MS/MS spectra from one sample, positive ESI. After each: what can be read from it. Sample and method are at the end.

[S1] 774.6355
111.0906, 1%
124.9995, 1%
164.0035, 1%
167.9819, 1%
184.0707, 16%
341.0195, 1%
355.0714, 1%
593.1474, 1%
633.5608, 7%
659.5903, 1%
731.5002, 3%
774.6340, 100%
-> Best ion formula, uncertain: C44H89NO7P+. Eluted at 7.7 min.

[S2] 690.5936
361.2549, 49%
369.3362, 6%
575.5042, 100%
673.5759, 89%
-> Reads as inorganic or metal-containing ion. Estimated probability 0.65. Eluted at 8.7 min.

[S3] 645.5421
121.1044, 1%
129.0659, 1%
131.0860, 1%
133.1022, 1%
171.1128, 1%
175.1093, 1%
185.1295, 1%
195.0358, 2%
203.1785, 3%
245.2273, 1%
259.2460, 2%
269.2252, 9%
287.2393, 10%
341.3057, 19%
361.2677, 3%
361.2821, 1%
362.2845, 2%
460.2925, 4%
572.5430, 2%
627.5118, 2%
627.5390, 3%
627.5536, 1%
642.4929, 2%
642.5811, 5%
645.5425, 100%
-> Composition C41H73O5+; not identified further. A better scan would help confirm this. Eluted at 8.2 min.

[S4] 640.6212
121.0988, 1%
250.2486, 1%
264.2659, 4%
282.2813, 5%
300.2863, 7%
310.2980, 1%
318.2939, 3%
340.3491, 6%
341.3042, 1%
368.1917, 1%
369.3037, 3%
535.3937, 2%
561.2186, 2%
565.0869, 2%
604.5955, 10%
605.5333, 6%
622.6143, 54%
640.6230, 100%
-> Neutral losses: H2O to 622.6143. Candidate ion formulas, none certain: C40H82NO4+ (score 0.59, explains 25%). Top candidate: [M+H]+ of C40H81NO4. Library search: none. Eluted at 8.3 min.

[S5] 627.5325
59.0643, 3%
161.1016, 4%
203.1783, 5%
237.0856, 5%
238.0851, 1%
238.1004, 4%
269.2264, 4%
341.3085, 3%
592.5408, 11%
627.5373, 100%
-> Best ion formula, uncertain: C41H71O4+. Another ion of the same compound would help confirm this. Eluted at 8.2 min.

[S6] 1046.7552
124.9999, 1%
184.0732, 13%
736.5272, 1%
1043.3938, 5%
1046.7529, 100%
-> Likely the lipid PC 56:12 (C64H104NO8P, [M+H]+). Estimated probability 0.78. Eluted at 8.3 min.
Peak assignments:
  124.9999 C2H6O4P+
  184.0732 C5H15NO4P+
  1046.7529 C64H105NO8P+ precursor

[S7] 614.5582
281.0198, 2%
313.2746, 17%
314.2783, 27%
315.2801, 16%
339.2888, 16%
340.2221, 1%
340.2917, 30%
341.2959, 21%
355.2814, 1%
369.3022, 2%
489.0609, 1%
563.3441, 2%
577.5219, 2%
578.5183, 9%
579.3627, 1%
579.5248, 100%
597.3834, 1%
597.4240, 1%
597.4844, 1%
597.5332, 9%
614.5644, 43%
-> Neutral losses: H2O + NH3 to 579.5248. Candidate ion formulas, none certain: C39H72N3O2+ (score 0.55, explains 53%). Under C39H72N3O2+: fragments: 597.5332 C39H69N2O2+, 579.5248 C39H67N2O+, 341.2959 C23H37N2+, 315.2801 C21H35N2+. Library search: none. Eluted at 8.1 min.

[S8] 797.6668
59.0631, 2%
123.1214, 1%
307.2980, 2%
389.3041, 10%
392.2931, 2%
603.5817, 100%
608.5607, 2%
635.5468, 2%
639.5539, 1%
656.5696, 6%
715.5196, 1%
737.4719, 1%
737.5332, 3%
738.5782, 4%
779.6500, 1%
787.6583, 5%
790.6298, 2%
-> Best ion formula, uncertain: C47H90NO8+. The selected precursor is its M+1 isotope peak. Eluted at 7.7 min.

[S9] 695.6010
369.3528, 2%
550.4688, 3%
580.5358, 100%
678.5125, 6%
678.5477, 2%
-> Reads as inorganic or metal-containing ion. Estimated probability 0.65. Eluted at 8.5 min.

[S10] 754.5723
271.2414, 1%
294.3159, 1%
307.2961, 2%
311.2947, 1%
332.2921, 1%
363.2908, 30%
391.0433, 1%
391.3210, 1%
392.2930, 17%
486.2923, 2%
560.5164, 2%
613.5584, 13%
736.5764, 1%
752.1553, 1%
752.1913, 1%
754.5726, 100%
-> A weak lead: PE O-38:4, C43H80NO7P, [M+H]+. Estimated probability 0.60. Eluted at 7.6 min.
Peak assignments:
  271.2414 C20H31+
  294.3159 C20H40N+
  363.2908 C23H39O3+
  392.2930 C20H43NO4P+
  560.5164 C33H71NO3P+
  613.5584 C41H73O3+
  754.5726 C43H81NO7P+ precursor

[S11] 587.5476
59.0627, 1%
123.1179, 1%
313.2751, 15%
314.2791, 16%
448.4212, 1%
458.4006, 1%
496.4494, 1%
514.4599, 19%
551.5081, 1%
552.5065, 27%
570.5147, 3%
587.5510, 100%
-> Best ion formula, uncertain: C36H72N2NaO2+. Another ion of the same compound would help confirm this. Eluted at 7.9 min.

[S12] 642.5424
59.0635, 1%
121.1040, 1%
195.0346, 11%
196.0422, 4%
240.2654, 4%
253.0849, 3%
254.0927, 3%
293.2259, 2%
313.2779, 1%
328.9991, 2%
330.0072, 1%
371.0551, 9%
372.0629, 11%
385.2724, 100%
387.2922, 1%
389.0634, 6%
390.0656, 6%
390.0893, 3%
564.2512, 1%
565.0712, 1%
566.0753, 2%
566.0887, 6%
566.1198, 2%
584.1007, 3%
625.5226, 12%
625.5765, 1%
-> Ion C41H72NO4+, likely [M+NH4]+ of C41H68O4; structure open. A better scan would help confirm this. Estimated probability 0.89. Eluted at 8.0 min.
Peak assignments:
  385.2724 C25H37O3+
  625.5226 C41H69O4+ (NH3 lost)

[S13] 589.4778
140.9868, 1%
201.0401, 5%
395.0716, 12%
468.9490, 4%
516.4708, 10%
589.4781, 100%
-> Best ion formula, uncertain: C35H66NaO5+. Another ion of the same compound would help confirm this. Eluted at 7.6 min.

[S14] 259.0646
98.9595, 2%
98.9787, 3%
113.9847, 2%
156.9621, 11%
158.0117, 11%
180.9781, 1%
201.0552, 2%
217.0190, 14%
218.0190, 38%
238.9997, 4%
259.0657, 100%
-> Reads as iron adduct ion (FeC13H17NO+). Estimated probability 0.67. Eluted at 7.9 min.

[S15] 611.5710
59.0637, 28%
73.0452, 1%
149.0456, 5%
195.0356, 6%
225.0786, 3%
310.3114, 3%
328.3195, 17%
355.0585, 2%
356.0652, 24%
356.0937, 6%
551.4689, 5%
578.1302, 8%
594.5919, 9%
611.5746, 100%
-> Best ion formula, uncertain: C40H76NaO2+. Another ion of the same compound would help confirm this. Eluted at 8.6 min.

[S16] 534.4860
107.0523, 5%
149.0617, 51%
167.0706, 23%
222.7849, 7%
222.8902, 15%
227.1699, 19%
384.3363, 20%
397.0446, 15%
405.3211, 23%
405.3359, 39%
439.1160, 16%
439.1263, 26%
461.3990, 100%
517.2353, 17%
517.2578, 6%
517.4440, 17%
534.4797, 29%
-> Composition C34H64NO3+; not identified further. A better scan would help confirm this. Eluted at 8.0 min.

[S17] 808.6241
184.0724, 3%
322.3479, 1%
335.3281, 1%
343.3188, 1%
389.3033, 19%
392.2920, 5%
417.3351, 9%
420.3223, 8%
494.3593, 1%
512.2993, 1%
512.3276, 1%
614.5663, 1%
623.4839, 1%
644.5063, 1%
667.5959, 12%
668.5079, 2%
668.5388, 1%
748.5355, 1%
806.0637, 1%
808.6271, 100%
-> Composition C47H87NO7P+; not identified further. Class: Glycerophospholipids. Estimated probability 0.99. Eluted at 8.1 min.
Peak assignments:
  184.0724 C9H12O4+•
  322.3479 C22H44N+
  392.2920 C20H43NO4P+
  417.3351 C27H45O3+
  420.3223 C22H47NO4P+
  494.3593 C25H53NO6P+
  668.5388 C39H75NO5P+
  808.6271 C47H87NO7P+ precursor

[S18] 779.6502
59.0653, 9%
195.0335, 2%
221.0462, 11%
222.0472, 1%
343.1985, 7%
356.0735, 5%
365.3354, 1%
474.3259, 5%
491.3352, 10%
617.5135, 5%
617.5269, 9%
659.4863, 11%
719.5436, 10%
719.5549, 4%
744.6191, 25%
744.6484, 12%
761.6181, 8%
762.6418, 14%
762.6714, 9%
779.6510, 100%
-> Best ion formula, uncertain: C46H87N2O7+. Another ion of the same compound would help confirm this. Eluted at 8.1 min.

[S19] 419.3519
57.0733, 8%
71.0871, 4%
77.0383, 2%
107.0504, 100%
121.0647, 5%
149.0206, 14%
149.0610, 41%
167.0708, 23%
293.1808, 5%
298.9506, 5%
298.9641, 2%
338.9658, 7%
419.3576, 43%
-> Composition C27H47O3+; not identified further. A better scan would help confirm this. Eluted at 8.2 min.

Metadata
Organism or sample type: Mus musculus
Method: positive ion mode
Material: Retina
Health: control
Genotype: db/m control
Dataset: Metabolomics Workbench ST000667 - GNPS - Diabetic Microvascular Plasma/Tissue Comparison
